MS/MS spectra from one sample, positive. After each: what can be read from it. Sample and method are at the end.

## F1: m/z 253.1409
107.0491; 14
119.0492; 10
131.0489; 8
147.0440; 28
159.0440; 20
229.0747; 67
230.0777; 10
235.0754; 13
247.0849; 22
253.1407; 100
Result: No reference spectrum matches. No formula scored well. tR 174 s.

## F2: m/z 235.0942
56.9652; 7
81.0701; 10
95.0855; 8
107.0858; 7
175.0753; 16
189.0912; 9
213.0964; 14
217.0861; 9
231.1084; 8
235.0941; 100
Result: C11H16NaO4+; most likely C11H16O4 as [M+Na]+. No structure assigned. Another ion of the same compound would help confirm this. tR 175 s.
Assigned peaks: 81.0701 = C6H9+; 95.0855 = C7H11+; 107.0858 = C8H11+; 175.0753 = C11H11O2+; 235.0941 = C11H16NaO4+ (precursor)

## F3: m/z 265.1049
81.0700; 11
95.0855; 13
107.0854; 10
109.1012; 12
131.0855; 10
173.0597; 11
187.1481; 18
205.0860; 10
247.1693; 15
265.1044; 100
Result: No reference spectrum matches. No formula scored well. By mass alone: 109.1012 C8H13+, 107.0854 C8H11+, 95.0855 C7H11+, 81.0700 C6H9+. tR 175 s.

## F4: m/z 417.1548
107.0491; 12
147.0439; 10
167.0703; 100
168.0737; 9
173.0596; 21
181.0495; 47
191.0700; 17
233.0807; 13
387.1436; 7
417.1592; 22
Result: [M+H-H2O]+ of C22H26O9; best candidate, uncertain: Ciwujiatone, COc1cc(C(=O)C2COC(c3cc(OC)c(O)c(OC)c3)C2CO)cc(OC)c1O. Likely class: Furanoid lignans. tR 176 s.
Assigned peaks: 107.0491 = C7H7O+; 147.0439 = C9H7O2+; 167.0703 = C9H11O3+; 173.0596 = C11H9O2+; 181.0495 = C9H9O4+; 191.0700 = C11H11O3+; 233.0807 = C13H13O4+; 387.1436 = C21H23O7+; 417.1592 = C22H25O8+ (precursor)
Ranked candidates for C22H26O9 [M+H-H2O]+: 0.55 Ciwujiatone, COc1cc(C(=O)C2COC(c3cc(OC)c(O)c(OC)c3)C2CO)cc(OC)c1O; 0.03 COc1cc(C2OCC3C2COC3(O)c2cc(OC)c(O)c(OC)c2)cc(OC)c1O (in silico); 0.42 none of these

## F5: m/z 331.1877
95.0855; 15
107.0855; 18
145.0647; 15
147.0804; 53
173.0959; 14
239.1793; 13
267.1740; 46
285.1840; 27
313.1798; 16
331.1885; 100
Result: C20H27O4+; most likely C20H26O4 as [M+H]+. No structure assigned. tR 176 s.
Assigned peaks: 95.0855 = C7H11+; 107.0855 = C8H11+; 145.0647 = C10H9O+; 147.0804 = C10H11O+; 173.0959 = C12H13O+; 239.1793 = C18H23+; 267.1740 = C19H23O+; 285.1840 = C19H25O2+; 313.1798 = C20H25O3+; 331.1885 = C20H27O4+ (precursor)

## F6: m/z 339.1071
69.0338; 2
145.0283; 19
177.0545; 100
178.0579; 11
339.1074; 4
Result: Tentatively HY-N2723, COc1cc(C=CC(=O)OCC2OC(O)C(O)C(O)C2O)ccc1O or a related isomer (C16H20O9, [M+H-H2O]+). tR 177 s.
Assigned peaks: 145.0283 = C9H5O2+; 177.0545 = C10H9O3+; 339.1074 = C16H19O8+ (precursor)
Ranked candidates for C16H20O9 [M+H-H2O]+: 0.19 HY-N2723, COc1cc(C=CC(=O)OCC2OC(O)C(O)C(O)C2O)ccc1O; 0.14 Feruloyl Hexoside, COc1cc(C=CC(=O)OC2OC(CO)C(O)C(O)C2O)ccc1O; 0.67 none of these

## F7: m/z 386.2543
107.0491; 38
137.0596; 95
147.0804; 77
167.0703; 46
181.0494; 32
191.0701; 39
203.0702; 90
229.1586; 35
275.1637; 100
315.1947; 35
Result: C20H36NO6+; most likely C20H32O6 as [M+NH4]+. No structure assigned. tR 177 s.
Assigned peaks: 107.0491 = C7H7O+; 137.0596 = C8H9O2+; 147.0804 = C10H11O+; 167.0703 = C9H11O3+; 181.0494 = C9H9O4+; 191.0701 = C11H11O3+; 203.0702 = C12H11O3+; 275.1637 = C17H23O3+; 315.1947 = C20H27O3+

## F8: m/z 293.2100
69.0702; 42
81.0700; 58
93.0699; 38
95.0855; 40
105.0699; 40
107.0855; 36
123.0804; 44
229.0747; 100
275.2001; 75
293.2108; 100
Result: Composition C18H29O3+; not identified further. tR 178 s.
Assigned peaks: 69.0702 = C5H9+; 81.0700 = C6H9+; 93.0699 = C7H9+; 95.0855 = C7H11+; 105.0699 = C8H9+; 107.0855 = C8H11+; 123.0804 = C8H11O+; 275.2001 = C18H27O2+; 293.2108 = C18H29O3+ (precursor)

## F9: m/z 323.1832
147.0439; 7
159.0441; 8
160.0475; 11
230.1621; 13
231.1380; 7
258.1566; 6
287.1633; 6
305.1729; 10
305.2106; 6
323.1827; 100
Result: C18H27O5+; most likely C18H26O5 as [M+H]+. No structure assigned. This scan alone may not settle the call. tR 180 s.
Assigned peaks: 147.0439 = C9H7O2+; 159.0441 = C10H7O2+; 231.1380 = C15H19O2+; 287.1633 = C18H23O3+; 305.1729 = C18H25O4+; 323.1827 = C18H27O5+ (precursor)

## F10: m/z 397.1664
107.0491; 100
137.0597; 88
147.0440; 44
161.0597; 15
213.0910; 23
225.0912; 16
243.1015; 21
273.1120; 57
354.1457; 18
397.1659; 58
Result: C23H25O6+; most likely C23H24O6 as [M+H]+. No structure assigned. tR 180 s.
Assigned peaks: 107.0491 = C7H7O+; 137.0597 = C8H9O2+; 147.0440 = C9H7O2+; 161.0597 = C10H9O2+; 213.0910 = C14H13O2+; 225.0912 = C15H13O2+; 243.1015 = C15H15O3+; 273.1120 = C16H17O4+; 354.1457 = C21H22O5+•; 397.1659 = C23H25O6+ (precursor)

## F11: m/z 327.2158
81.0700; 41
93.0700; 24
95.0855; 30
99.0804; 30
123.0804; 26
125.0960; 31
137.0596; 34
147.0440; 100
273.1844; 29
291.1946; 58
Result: C18H31O5+; most likely C18H30O5 as [M+H]+. No structure assigned. tR 181 s.
Assigned peaks: 81.0700 = C6H9+; 93.0700 = C7H9+; 95.0855 = C7H11+; 99.0804 = C6H11O+; 123.0804 = C8H11O+; 125.0960 = C8H13O+; 137.0596 = C8H9O2+; 147.0440 = C9H7O2+; 273.1844 = C18H25O2+; 291.1946 = C18H27O3+

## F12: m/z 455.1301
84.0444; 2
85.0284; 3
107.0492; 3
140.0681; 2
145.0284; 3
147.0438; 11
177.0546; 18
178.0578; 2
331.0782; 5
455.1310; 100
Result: C22H24NaO9+; most likely C22H24O9 as [M+Na]+. No structure assigned. tR 182 s.
Assigned peaks: 85.0284 = C4H5O2+; 107.0492 = C7H7O+; 145.0284 = C9H5O2+; 147.0438 = C9H7O2+; 177.0546 = C10H9O3+; 331.0782 = C15H16NaO7+; 455.1310 = C22H24NaO9+ (precursor)

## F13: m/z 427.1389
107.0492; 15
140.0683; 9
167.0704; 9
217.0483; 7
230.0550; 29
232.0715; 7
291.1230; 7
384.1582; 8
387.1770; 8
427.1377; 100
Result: C21H24NaO8+; most likely C21H24O8 as [M+Na]+. No structure assigned. This scan alone may not settle the call. tR 183 s.
Assigned peaks: 107.0492 = C7H7O+; 167.0704 = C9H11O3+; 230.0550 = C11H11NaO4+•; 291.1230 = C16H19O5+; 427.1377 = C21H24NaO8+ (precursor)

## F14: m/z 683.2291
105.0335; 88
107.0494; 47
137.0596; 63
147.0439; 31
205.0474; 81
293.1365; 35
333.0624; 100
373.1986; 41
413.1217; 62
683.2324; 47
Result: C33H40NaO14+; most likely C33H40O14 as [M+Na]+. No structure assigned. This scan alone may not settle the call. tR 183 s.
Assigned peaks: 105.0335 = C7H5O+; 107.0494 = C7H7O+; 137.0596 = C8H9O2+; 147.0439 = C9H7O2+; 205.0474 = C9H10NaO4+; 333.0624 = C16H13O8+; 683.2324 = C33H40NaO14+ (precursor)

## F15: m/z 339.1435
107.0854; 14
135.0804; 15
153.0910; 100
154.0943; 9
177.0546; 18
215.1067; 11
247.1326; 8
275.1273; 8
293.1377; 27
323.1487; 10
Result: C17H23O7+; most likely C17H22O7 as [M+H]+. No structure assigned. tR 184 s.
Assigned peaks: 107.0854 = C8H11+; 135.0804 = C9H11O+; 153.0910 = C9H13O2+; 177.0546 = C10H9O3+; 215.1067 = C14H15O2+; 247.1326 = C15H19O3+; 275.1273 = C16H19O4+; 293.1377 = C16H21O5+

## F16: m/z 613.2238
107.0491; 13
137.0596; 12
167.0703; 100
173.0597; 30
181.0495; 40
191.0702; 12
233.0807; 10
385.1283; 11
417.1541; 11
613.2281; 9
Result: Tentative composition C32H37O12+. tR 184 s.
Assigned peaks: 107.0491 = C7H7O+; 137.0596 = C8H9O2+; 167.0703 = C9H11O3+; 173.0597 = C11H9O2+; 181.0495 = C9H9O4+; 191.0702 = C11H11O3+; 233.0807 = C13H13O4+; 385.1283 = C21H21O7+; 417.1541 = C22H25O8+; 613.2281 = C32H37O12+ (precursor)

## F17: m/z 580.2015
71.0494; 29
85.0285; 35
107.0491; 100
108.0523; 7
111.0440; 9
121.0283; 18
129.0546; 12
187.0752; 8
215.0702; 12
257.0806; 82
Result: Tentative composition C27H34NO13+. tR 185 s.
Assigned peaks: 71.0494 = C4H7O+; 85.0285 = C4H5O2+; 107.0491 = C7H7O+; 111.0440 = C6H7O2+; 121.0283 = C7H5O2+; 129.0546 = C6H9O3+; 187.0752 = C12H11O2+; 215.0702 = C13H11O3+; 257.0806 = C15H13O4+

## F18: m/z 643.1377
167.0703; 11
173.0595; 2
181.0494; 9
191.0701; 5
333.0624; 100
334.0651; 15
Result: [2M+Na]+ of C12H14N4O4S; best candidate, uncertain: Sulfadimethoxine, COc1cc(NS(=O)(=O)c2ccc(N)cc2)nc(OC)n1. Another ion of the same compound would help confirm this. tR 185 s.

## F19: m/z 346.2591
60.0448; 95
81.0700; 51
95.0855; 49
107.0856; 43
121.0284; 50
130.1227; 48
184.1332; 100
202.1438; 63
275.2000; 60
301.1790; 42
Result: Tentative composition C18H36NO5+. tR 186 s.
Assigned peaks: 60.0448 = C2H6NO+; 81.0700 = C6H9+; 95.0855 = C7H11+; 107.0856 = C8H11+; 121.0284 = C7H5O2+; 130.1227 = C7H16NO+; 184.1332 = C10H18NO2+; 202.1438 = C10H20NO3+; 275.2000 = C18H27O2+

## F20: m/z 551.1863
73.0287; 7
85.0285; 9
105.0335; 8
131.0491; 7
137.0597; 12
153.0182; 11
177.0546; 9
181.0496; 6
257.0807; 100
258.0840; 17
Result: Tentative composition C25H31N2O12+. tR 187 s.
Assigned peaks: 73.0287 = C3H5O2+; 85.0285 = C4H5O2+; 105.0335 = C7H5O+; 131.0491 = C9H7O+; 137.0597 = C8H9O2+; 153.0182 = C7H5O4+; 177.0546 = C10H9O3+; 181.0496 = C9H9O4+; 257.0807 = C15H13O4+

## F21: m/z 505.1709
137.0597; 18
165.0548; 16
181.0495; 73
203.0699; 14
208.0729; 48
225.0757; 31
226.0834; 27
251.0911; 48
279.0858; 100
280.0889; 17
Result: Tentative composition C25H29O11+. tR 187 s.
Assigned peaks: 137.0597 = C8H9O2+; 165.0548 = C9H9O3+; 181.0495 = C9H9O4+; 203.0699 = C12H11O3+; 208.0729 = C11H12O4+•; 225.0757 = C11H13O5+; 226.0834 = C11H14O5+•; 251.0911 = C13H15O5+; 279.0858 = C14H15O6+

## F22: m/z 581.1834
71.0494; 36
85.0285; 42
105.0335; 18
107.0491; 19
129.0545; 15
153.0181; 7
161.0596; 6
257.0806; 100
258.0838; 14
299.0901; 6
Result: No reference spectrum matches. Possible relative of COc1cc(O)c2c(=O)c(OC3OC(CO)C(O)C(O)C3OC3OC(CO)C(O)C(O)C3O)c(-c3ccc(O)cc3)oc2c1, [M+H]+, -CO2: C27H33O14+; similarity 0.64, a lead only. No formula scored well. Losses from the precursor: C12H20O10 to 257.0806. By mass alone: 85.0285 C4H5O2+. tR 187 s.

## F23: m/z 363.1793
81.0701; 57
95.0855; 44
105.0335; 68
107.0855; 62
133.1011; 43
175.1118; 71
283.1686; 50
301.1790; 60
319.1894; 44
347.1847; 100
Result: C20H27O6+; most likely C20H26O6 as [M+H]+. No structure assigned. tR 188 s.
Assigned peaks: 81.0701 = C6H9+; 95.0855 = C7H11+; 105.0335 = C7H5O+; 107.0855 = C8H11+; 133.1011 = C10H13+; 175.1118 = C12H15O+; 283.1686 = C19H23O2+; 301.1790 = C19H25O3+; 319.1894 = C19H27O4+

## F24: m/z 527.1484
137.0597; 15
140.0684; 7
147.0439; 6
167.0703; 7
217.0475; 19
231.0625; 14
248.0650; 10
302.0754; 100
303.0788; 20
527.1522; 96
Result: Tentative composition C25H28NaO11+. tR 188 s.
Assigned peaks: 137.0597 = C8H9O2+; 147.0439 = C9H7O2+; 167.0703 = C9H11O3+; 217.0475 = C10H10NaO4+; 231.0625 = C11H12NaO4+; 248.0650 = C11H13NaO5+•; 302.0754 = C14H15NaO6+•; 527.1522 = C25H28NaO11+ (precursor)

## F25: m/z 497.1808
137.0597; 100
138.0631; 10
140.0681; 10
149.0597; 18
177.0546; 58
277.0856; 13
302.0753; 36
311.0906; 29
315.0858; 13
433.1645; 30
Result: C27H29O9+; most likely C27H28O9 as [M+H]+. No structure assigned. tR 188 s.
Assigned peaks: 137.0597 = C8H9O2+; 149.0597 = C9H9O2+; 177.0546 = C10H9O3+; 277.0856 = C18H13O3+; 311.0906 = C18H15O5+; 315.0858 = C17H15O6+; 433.1645 = C26H25O6+

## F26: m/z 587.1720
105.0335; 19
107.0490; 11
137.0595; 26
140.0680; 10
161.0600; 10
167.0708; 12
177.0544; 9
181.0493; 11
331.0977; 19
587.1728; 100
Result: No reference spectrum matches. No formula scored well. tR 189 s.

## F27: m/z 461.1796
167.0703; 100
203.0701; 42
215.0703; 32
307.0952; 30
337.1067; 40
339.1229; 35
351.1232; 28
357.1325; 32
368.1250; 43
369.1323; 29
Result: C24H29O9+; most likely C24H28O9 as [M+H]+. No structure assigned. tR 190 s.
Assigned peaks: 167.0703 = C9H11O3+; 203.0701 = C12H11O3+; 215.0703 = C13H11O3+; 339.1229 = C20H19O5+; 351.1232 = C21H19O5+; 357.1325 = C20H21O6+; 368.1250 = C21H20O6+•; 369.1323 = C21H21O6+

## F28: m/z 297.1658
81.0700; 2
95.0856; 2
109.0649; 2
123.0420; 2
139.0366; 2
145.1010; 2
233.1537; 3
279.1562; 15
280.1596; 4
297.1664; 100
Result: C14H26NaO5+; most likely C14H26O5 as [M+Na]+. No structure assigned. This scan alone may not settle the call. tR 190 s.
Assigned peaks: 81.0700 = C6H9+; 95.0856 = C7H11+; 109.0649 = C7H9O+; 123.0420 = C5H8NaO2+; 139.0366 = C5H8NaO3+; 145.1010 = C11H13+; 279.1562 = C14H24NaO4+; 297.1664 = C14H26NaO5+ (precursor)
Ranked candidates for C14H26O5 [M+Na]+: 0.15 7-hydroxytetradecanedioic acid, O=C(O)CCCCCCC(O)CCCCCC(=O)O; 0.04 3-hydroxytetradecanedioic acid, O=C(O)CCCCCCCCCCC(O)CC(=O)O; 0.03 5-hydroxytetradecanedioic acid, O=C(O)CCCCCCCCC(O)CCCC(=O)O; 0.78 none of these

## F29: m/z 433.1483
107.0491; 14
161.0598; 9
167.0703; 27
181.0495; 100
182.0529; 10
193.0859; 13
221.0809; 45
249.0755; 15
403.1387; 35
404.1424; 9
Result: C22H25O9+; most likely C22H24O9 as [M+H]+. No structure assigned. tR 190 s.
Assigned peaks: 107.0491 = C7H7O+; 161.0598 = C10H9O2+; 167.0703 = C9H11O3+; 181.0495 = C9H9O4+; 193.0859 = C11H13O3+; 221.0809 = C12H13O4+; 249.0755 = C13H13O5+; 403.1387 = C21H23O8+

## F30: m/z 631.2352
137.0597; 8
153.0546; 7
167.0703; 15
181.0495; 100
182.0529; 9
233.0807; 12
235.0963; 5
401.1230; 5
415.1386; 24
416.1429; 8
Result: Tentatively COc1cc(C(O)C(CO)Oc2c(OC)cc(C3OCC(C(=O)c4cc(OC)c(O)c(OC)c4)C3CO)cc2OC)ccc1O or a related isomer (C32H38O13, [M+H]+). tR 192 s.
Assigned peaks: 137.0597 = C8H9O2+; 153.0546 = C8H9O3+; 167.0703 = C9H11O3+; 181.0495 = C9H9O4+; 233.0807 = C13H13O4+; 235.0963 = C13H15O4+; 401.1230 = C21H21O8+; 415.1386 = C22H23O8+
Ranked candidates for C32H38O13 [M+H]+: 0.25 COc1cc(C(O)C(CO)Oc2c(OC)cc(C3OCC(C(=O)c4cc(OC)c(O)c(OC)c4)C3CO)cc2OC)ccc1O; 0.75 none of these

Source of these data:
Source: Mus musculus
Mass spectrometer: Q Exactive
Preparation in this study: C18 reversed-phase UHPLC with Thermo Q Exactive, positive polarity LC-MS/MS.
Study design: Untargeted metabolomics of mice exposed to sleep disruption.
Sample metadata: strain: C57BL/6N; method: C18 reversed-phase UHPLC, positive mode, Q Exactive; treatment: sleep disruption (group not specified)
Title: ONR MouseStudy
Accession: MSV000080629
